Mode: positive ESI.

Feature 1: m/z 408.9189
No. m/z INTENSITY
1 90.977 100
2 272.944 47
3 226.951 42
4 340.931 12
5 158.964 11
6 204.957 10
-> Reads as inorganic or metal-containing ion. (p = 0.80). Retention time: 46 s.

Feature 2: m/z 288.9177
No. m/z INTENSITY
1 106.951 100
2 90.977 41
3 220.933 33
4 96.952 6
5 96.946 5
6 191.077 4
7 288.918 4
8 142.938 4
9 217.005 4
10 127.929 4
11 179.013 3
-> Reads as inorganic or metal-containing ion. (p = 0.80). Retention time: 46 s.

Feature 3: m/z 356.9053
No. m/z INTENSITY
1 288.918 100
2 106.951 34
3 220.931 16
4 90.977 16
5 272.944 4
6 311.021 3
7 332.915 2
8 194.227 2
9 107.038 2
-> Reads as inorganic or metal-containing ion. (p = 0.80). Retention time: 46 s.

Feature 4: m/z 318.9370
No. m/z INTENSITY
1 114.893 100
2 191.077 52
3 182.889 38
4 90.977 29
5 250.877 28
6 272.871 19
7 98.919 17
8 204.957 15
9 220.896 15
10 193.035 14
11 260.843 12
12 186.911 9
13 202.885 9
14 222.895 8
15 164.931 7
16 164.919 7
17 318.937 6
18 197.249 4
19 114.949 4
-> Reads as inorganic or metal-containing ion. (p = 0.80). Retention time: 46 s.

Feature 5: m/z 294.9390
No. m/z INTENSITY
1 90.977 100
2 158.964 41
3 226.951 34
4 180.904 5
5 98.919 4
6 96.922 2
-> Reads as inorganic or metal-containing ion. (p = 0.80). Retention time: 47 s.

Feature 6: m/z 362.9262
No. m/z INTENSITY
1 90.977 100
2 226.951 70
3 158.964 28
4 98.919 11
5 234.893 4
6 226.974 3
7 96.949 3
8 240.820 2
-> Reads as inorganic or metal-containing ion. (p = 0.80). Retention time: 47 s.

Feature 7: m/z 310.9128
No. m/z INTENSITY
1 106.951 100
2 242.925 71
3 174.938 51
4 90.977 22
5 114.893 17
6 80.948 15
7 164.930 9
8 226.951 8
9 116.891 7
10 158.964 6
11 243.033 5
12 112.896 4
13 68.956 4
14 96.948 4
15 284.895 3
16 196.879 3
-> Reads as inorganic or metal-containing ion. (p = 0.80). Retention time: 47 s.

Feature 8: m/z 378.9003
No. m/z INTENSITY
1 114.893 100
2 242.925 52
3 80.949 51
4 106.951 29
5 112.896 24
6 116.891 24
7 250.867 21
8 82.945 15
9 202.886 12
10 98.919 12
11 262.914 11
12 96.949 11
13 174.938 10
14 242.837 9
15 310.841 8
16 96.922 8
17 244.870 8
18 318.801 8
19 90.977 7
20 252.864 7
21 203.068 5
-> Reads as inorganic or metal-containing ion. (p = 0.80). Retention time: 47 s.

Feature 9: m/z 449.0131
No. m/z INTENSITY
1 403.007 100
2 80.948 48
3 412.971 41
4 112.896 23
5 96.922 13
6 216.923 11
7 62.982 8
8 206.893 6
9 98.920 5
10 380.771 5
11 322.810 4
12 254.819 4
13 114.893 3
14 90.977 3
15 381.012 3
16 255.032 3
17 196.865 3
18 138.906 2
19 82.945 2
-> Reads as inorganic or metal-containing ion. (p = 0.80). Retention time: 48 s.

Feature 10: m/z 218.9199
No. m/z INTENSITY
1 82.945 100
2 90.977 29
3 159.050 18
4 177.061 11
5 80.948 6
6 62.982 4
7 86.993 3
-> Tentative composition C3HCl2F3NaO2+. (p = 0.58). Retention time: 49 s.
Peak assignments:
  82.945 CHCl2+
Ranked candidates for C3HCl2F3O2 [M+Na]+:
  dichloromethyl 2,2,2-trifluoroacetate, O=C(OC(Cl)Cl)C(F)(F)F, p=0.36
  something else, p=0.64

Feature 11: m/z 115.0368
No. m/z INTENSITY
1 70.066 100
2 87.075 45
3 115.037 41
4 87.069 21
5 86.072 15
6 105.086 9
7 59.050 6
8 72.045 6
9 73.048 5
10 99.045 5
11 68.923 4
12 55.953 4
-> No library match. No formula scored well. Fragments with one fitting formula: 59.050 C3H7O+. Retention time: 54 s.

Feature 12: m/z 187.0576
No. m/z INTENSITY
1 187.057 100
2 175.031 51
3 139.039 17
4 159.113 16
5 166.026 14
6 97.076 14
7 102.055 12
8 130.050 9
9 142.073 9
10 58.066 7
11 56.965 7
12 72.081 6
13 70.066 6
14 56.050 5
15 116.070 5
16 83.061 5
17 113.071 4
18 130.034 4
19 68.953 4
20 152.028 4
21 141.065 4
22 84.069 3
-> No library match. No formula scored well. Fragments with one fitting formula: 113.071 C5H9N2O+, 83.061 C4H7N2+. Retention time: 56 s.

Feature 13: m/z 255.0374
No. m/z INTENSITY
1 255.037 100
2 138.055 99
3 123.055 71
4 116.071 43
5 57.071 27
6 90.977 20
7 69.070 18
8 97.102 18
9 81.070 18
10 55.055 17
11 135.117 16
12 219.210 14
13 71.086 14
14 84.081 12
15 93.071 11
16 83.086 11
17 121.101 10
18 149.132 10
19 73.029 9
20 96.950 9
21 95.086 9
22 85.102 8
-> Likely formula C8H12N2O5 ([M+K]+, ion C8H12KN2O5+). Class: Carboxylic acids and derivatives. Another ion of the same compound would help confirm this. (p = 0.71). Retention time: 57 s.
Peak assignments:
  255.037 precursor
  138.055 C7H8NO2+
  123.055 C6H7N2O+
  116.071 C5H10NO2+
  95.086 C7H11+
  93.071 C7H9+
  84.081 C5H10N+
  83.086 C6H11+
  81.070 C6H9+
  73.029 C3H5O2+
  71.086 C5H11+
  69.070 C5H9+
  57.071 C4H9+
  55.055 C4H7+

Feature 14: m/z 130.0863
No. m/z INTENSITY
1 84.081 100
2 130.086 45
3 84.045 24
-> [M+H]+ of C6H11NO2; best candidate, uncertain: Pipecolic acid, O=C(O)C1CCCCN1. Class: Carboxylic acids and derivatives. (p = 0.56). Retention time: 57 s.
Peak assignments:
  130.086 precursor
  84.081 C5H10N+
  84.045 C4H6NO+
Ranked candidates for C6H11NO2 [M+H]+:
  Pipecolic acid, O=C(O)C1CCCCN1, p=0.56
  something else, p=0.44

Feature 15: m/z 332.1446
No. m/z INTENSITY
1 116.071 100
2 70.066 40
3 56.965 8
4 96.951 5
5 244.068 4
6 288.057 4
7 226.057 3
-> Likely formula C13H21N3O7 ([M+H]+, ion C13H22N3O7+). (p = 0.81). Retention time: 57 s.
Peak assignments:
  116.071 C5H10NO2+
  70.066 C4H8N+

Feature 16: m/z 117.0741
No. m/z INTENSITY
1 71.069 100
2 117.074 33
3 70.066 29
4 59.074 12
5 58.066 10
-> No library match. No formula scored well. Neutral losses: CH2O2 to 71.069. Retention time: 58 s.

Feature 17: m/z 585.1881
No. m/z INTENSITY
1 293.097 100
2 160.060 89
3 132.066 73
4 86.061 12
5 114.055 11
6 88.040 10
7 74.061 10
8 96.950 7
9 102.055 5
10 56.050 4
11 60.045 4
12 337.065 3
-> Ion formula C20H33N4O16+; adduct and structure open. (p = 0.99). Retention time: 59 s.
Peak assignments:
  160.060 C6H10NO4+
  132.066 C5H10NO3+
  114.055 C5H8NO2+
  102.055 C4H8NO2+
  88.040 C3H6NO2+
  86.061 C4H8NO+
  74.061 C3H8NO+
  56.050 C3H6N+

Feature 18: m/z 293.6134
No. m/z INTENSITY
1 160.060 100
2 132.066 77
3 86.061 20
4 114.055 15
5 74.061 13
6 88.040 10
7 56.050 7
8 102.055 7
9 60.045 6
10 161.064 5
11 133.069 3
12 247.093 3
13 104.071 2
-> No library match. No formula scored well. Fragments with one fitting formula: 88.040 C3H6NO2+, 86.061 C4H8NO+, 74.061 C3H8NO+. Retention time: 59 s.

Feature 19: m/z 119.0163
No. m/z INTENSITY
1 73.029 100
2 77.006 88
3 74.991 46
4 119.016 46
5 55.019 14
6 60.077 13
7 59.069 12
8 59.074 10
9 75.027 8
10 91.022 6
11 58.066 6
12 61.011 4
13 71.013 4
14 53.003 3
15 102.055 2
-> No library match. Candidate ion formulas, none certain: C4H7O2S+, score 0.42. Neutral losses: C2H2O to 77.006. Fragments with one fitting formula: 73.029 C3H5O2+. Retention time: 59 s.

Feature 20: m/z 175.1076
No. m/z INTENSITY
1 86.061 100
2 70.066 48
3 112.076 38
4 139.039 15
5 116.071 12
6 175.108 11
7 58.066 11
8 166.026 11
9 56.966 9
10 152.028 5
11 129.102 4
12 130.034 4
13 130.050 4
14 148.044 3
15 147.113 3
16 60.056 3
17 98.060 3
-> Likely formula C7H14N2O3 ([M+H]+, ion C7H15N2O3+). (p = 0.82). Retention time: 60 s.
Peak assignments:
  175.108 precursor
  129.102 C6H13N2O+
  116.071 C5H10NO2+
  112.076 C6H10NO+
  86.061 C4H8NO+
  70.066 C4H8N+
  58.066 C3H8N+

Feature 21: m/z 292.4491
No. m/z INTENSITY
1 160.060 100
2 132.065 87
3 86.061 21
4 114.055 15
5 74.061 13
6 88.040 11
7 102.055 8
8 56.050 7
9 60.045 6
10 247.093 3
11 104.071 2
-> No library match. No formula scored well. Fragments with one fitting formula: 88.040 C3H6NO2+, 86.061 C4H8NO+, 74.061 C3H8NO+. Retention time: 60 s.

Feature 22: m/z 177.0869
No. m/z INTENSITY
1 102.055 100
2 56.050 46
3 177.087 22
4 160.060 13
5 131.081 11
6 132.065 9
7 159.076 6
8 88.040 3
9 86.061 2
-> [M+H]+ of C6H12N2O4, probably Ethylenediaminediacetic acid, O=C(O)CNCCNCC(=O)O. Class: Carboxylic acids and derivatives. (p = 0.72). Retention time: 60 s.
Peak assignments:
  177.087 precursor
  160.060 C6H10NO4+
  159.076 C6H11N2O3+
  132.065 C5H10NO3+
  131.081 C5H11N2O2+
  102.055 C4H8NO2+ (*CCNCC(=O)O)
  56.050 C3H6N+
Ranked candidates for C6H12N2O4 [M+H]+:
  Ethylenediaminediacetic acid, O=C(O)CNCCNCC(=O)O, p=0.72
  2-[2-aminoethyl(carboxymethyl)amino]acetic acid, NCCN(CC(=O)O)CC(=O)O, p=0.11
  something else, p=0.17

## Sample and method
Source: Homo sapiens
Instrument: Q Exactive Plus
Study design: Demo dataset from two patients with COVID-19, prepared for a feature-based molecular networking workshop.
Run details: clinical group: COVID-19
Data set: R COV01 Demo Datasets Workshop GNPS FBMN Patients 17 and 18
